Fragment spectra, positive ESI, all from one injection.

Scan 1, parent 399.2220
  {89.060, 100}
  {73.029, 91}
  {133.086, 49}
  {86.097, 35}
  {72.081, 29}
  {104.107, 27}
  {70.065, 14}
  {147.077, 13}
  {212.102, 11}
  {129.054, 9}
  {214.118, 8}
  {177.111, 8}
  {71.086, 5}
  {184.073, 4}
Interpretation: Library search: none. No confident formula. Fragments with one fitting formula: 147.077 C5H11N2O3+, 104.107 C5H14NO+, 89.060 C4H9O2+, 86.097 C5H12N+, 73.029 C3H5O2+, 72.081 C4H10N+, 71.086 C5H11+, 70.065 C4H8N+. Possible markers: 104.107 (choline), 89.060 (polyethylene glycol unit). Observed at 2.1 min.

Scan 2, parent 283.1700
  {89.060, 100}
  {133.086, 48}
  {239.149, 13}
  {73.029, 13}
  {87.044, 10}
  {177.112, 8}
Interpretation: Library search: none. No confident formula. Fragments with one fitting formula: 89.060 C4H9O2+, 87.044 C4H7O2+, 73.029 C3H5O2+. Possible markers: 89.060 (polyethylene glycol unit). Observed at 2.4 min.

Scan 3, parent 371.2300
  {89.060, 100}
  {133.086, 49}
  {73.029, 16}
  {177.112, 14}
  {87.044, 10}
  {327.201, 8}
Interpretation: Likely Octaethylene glycol, OCCOCCOCCOCCOCCOCCOCCOCCO or a close isomer (C16H34O9, [M+H]+). Observed at 2.0 min.
Chance of each structure for C16H34O9 [M+H]+: Octaethylene glycol, OCCOCCOCCOCCOCCOCCOCCOCCO 0.46; other 0.54
Annotated peaks: 327.201 C14H31O8+; 177.112 C8H17O4+; 133.086 C6H13O3+; 89.060 C4H9O2+; 87.044 C4H7O2+; 73.029 C3H5O2+

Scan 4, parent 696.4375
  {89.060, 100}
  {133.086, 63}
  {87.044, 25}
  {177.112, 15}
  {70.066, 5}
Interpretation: [M+NH4]+ of C30H62O16, probably HO-PEG15-OH, OCCOCCOCCOCCOCCOCCOCCOCCOCCOCCOCCOCCOCCOCCOCCO. Class: Organooxygen compounds. Observed at 2.3 min.
Chance of each structure for C30H62O16 [M+NH4]+: HO-PEG15-OH, OCCOCCOCCOCCOCCOCCOCCOCCOCCOCCOCCOCCOCCOCCOCCO 0.89; other 0.11
Annotated peaks: 177.112 C8H17O4+ (*CCOCCOCCOCCO); 133.086 C6H13O3+ (*CCOCCOCCO); 89.060 C4H9O2+ (*CCOCCO); 87.044 C4H7O2+

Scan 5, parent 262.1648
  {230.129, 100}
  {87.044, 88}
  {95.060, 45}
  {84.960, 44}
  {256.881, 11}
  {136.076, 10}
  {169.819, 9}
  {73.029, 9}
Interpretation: Tentative composition C12H24NO5+. This scan alone may not settle the call. Observed at 2.1 min.

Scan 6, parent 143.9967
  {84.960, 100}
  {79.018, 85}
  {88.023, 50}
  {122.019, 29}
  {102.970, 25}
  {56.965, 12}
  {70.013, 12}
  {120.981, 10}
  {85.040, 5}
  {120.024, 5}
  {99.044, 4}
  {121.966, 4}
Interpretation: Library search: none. No confident formula. Fragments with one fitting formula: 79.018 C5H3O+. Observed at 2.1 min.

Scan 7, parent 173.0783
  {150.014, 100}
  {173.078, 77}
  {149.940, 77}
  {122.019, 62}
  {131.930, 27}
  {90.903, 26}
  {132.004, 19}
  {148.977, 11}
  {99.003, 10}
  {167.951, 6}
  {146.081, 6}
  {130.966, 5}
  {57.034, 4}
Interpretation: Tentative composition C6H14NaO4+. This scan alone may not settle the call. Some main peaks are unassigned, so the spectrum may be mixed. Observed at 2.4 min.

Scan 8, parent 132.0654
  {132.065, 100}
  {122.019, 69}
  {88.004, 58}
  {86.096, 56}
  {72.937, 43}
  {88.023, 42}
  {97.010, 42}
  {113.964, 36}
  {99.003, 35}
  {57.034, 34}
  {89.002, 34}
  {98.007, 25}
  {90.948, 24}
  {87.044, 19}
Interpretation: Tentative composition C5H10NO3+. This spectrum alone may not be enough to confirm it. Some main peaks are unassigned, so the spectrum may be mixed. Observed at 2.1 min.

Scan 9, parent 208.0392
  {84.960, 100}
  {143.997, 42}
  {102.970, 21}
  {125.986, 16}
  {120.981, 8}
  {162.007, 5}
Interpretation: Probably not a sample metabolite as such: calcium adduct ion, CaC7H10N3O2+. Observed at 2.3 min.

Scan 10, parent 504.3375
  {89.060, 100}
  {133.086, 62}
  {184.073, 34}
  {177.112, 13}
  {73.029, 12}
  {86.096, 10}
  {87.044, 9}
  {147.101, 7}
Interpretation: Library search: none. No confident formula. Fragments with one fitting formula: 89.060 C4H9O2+, 87.044 C4H7O2+, 86.096 C5H12N+, 73.029 C3H5O2+. Possible markers: 89.060 (polyethylene glycol unit). Observed at 2.2 min.

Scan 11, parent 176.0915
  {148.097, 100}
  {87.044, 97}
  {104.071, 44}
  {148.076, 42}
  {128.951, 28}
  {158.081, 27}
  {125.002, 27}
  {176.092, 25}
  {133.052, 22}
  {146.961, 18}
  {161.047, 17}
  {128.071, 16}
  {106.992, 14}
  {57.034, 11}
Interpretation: Tentative composition C7H14NO4+. Observed at 2.2 min.
Annotated peaks: 176.092 C7H14NO4+ (precursor); 158.081 C7H12NO3+; 148.097 C6H14NO3+; 128.071 C6H10NO2+; 104.071 C4H10NO2+; 87.044 C4H7O2+; 57.034 C3H5O+

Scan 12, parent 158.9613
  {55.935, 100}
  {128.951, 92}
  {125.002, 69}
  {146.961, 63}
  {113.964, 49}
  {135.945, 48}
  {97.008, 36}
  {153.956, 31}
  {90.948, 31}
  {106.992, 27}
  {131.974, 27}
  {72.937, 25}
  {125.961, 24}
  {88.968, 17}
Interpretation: Likely inorganic or metal-containing ion. Observed at 2.2 min.

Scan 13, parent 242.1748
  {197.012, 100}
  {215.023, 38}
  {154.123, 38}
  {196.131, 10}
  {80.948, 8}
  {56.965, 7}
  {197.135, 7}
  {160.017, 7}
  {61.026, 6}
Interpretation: Tentative composition C13H24NO3+. This scan alone may not settle the call. Some main peaks are unassigned, so the spectrum may be mixed. Observed at 2.1 min.

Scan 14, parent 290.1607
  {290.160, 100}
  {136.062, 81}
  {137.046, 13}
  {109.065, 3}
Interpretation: Tentative composition C14H20N5O2+. Observed at 2.1 min.
Annotated peaks: 290.160 C14H20N5O2+ (precursor); 137.046 C5H5N4O+; 136.062 C5H6N5+; 109.065 C7H9O+

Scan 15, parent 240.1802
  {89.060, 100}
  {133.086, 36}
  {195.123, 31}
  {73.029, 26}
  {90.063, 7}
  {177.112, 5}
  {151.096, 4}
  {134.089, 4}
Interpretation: [M+NH4]+ of C10H22O5; best candidate, uncertain: 3,6,9,12-Tetraoxatetradecan-1-ol, CCOCCOCCOCCOCCO. Class: Organooxygen compounds. Observed at 2.4 min.
Chance of each structure for C10H22O5 [M+NH4]+: 3,6,9,12-Tetraoxatetradecan-1-ol, CCOCCOCCOCCOCCO 0.54; other 0.46
Annotated peaks: 195.123 C8H19O5+; 177.112 C8H17O4+; 151.096 C6H15O4+; 89.060 C4H9O2+; 73.029 C3H5O2+

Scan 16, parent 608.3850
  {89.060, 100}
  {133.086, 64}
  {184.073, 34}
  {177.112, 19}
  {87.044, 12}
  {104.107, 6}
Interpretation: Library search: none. No confident formula. Fragments with one fitting formula: 104.107 C5H14NO+, 89.060 C4H9O2+, 87.044 C4H7O2+. Possible markers: 89.060 (polyethylene glycol unit). Observed at 2.2 min.

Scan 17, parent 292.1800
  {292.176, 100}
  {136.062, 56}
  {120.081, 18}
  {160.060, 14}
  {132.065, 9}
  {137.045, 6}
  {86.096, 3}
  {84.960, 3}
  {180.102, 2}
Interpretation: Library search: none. No confident formula. Fragments with one fitting formula: 120.081 C8H10N+, 86.096 C5H12N+. Possible markers: 120.081 (phenylalanine immonium). Observed at 2.4 min.

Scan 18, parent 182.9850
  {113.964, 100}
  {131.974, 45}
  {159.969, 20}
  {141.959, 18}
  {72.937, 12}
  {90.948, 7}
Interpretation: Likely inorganic or metal-containing ion. Observed at 2.1 min.

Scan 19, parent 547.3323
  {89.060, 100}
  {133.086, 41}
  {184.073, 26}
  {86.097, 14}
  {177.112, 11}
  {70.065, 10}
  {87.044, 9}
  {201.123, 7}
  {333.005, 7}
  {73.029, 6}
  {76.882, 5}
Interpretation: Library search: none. No confident formula. Fragments with one fitting formula: 89.060 C4H9O2+, 87.044 C4H7O2+, 86.097 C5H12N+, 73.029 C3H5O2+, 70.065 C4H8N+. Possible markers: 89.060 (polyethylene glycol unit). Observed at 2.1 min.

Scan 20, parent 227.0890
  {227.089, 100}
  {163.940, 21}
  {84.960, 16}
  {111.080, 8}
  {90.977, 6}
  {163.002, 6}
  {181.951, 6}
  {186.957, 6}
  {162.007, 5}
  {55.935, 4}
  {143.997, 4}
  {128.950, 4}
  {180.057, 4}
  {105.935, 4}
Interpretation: Composition C9H16NaO5+; not identified further. This ion alone may not settle the call. Observed at 2.0 min.

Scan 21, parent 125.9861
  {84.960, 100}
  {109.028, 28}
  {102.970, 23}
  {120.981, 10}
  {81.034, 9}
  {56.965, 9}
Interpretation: Probably not a sample metabolite as such: calcium adduct ion, CaC3H4NO2+. Observed at 2.1 min.

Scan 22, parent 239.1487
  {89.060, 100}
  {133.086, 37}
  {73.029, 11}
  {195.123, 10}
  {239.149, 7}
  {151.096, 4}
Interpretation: [M+H]+ of C10H22O6, probably pentaethylene glycol, OCCOCCOCCOCCOCCO. Class: Organooxygen compounds. Observed at 2.3 min.
Chance of each structure for C10H22O6 [M+H]+: pentaethylene glycol, OCCOCCOCCOCCOCCO 0.88; other 0.12
Annotated peaks: 239.149 C10H23O6+ (precursor); 195.123 C8H19O5+; 151.096 C6H15O4+ (*OCCOCCOCCO); 133.086 C6H13O3+ (*CCOCCOCCO); 89.060 C4H9O2+ (*CCOCCO); 73.029 C3H5O2+

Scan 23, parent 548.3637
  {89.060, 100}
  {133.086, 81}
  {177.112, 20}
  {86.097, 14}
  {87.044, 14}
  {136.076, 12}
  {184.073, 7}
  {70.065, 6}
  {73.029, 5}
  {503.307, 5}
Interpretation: C24H54NO12+; most likely C24H50O12 as [M+NH4]+. No structure assigned. Class: Organooxygen compounds. This scan alone may not settle the call. Observed at 2.0 min.
Annotated peaks: 503.307 C22H47O12+; 177.112 C8H17O4+; 133.086 C6H13O3+; 89.060 C4H9O2+; 87.044 C4H7O2+; 73.029 C3H5O2+

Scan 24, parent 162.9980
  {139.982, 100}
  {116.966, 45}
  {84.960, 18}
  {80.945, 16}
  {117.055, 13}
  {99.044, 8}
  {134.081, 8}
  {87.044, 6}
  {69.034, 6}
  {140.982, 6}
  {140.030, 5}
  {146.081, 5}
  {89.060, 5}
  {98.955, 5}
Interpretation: Likely inorganic or metal-containing ion. This scan alone may not settle the call. Observed at 2.1 min.

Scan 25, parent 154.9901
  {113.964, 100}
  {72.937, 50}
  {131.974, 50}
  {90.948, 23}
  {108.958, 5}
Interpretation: Likely inorganic or metal-containing ion. Observed at 2.2 min.

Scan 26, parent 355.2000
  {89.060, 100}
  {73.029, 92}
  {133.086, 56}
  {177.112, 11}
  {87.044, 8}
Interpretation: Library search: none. Candidate ion formulas, none certain: C17H33NaO4P+ (71% of fragment height). Fragments with one fitting formula: 133.086 C6H13O3+, 89.060 C4H9O2+, 87.044 C4H7O2+, 73.029 C3H5O2+. Possible markers: 133.086 (polyethylene glycol unit), 89.060 (polyethylene glycol unit). Observed at 2.3 min.

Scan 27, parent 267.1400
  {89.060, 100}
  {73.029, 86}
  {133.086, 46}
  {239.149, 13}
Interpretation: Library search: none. No confident formula. Fragments with one fitting formula: 89.060 C4H9O2+, 73.029 C3H5O2+. Possible markers: 89.060 (polyethylene glycol unit). Observed at 2.1 min.

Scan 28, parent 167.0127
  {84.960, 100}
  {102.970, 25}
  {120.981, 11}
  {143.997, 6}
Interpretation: Likely inorganic or metal-containing ion. Observed at 2.2 min.

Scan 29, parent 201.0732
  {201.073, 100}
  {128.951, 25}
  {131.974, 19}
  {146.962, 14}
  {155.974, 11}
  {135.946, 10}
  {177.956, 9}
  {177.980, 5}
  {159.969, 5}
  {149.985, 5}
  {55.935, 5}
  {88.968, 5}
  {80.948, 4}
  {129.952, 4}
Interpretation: Likely inorganic or metal-containing ion. Observed at 2.2 min.

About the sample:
Source given for the study: environmental samples
MS platform: Q Exactive
Study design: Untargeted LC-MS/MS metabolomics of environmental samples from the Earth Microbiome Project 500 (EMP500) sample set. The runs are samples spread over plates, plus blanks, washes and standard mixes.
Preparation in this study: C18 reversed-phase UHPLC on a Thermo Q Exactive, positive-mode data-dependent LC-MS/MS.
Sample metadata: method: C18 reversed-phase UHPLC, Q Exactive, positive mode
Project: EMP 500 Metabolomics
Keywords: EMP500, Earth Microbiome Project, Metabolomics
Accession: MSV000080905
